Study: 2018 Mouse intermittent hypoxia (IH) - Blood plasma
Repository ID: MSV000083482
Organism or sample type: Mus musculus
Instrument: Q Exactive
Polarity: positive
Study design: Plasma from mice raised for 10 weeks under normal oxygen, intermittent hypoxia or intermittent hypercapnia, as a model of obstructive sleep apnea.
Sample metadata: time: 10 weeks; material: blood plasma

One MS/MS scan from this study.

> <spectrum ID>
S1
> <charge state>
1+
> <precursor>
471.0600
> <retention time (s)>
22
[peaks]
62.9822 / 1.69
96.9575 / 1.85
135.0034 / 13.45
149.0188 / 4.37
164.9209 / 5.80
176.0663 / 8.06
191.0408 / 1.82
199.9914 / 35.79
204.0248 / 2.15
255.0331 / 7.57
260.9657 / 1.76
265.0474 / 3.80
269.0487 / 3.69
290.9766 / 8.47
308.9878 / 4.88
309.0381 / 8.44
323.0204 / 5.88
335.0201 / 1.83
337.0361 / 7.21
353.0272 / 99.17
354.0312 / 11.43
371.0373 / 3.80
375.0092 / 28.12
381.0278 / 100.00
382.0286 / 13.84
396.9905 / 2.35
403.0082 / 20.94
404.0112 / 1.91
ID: Unassigned.
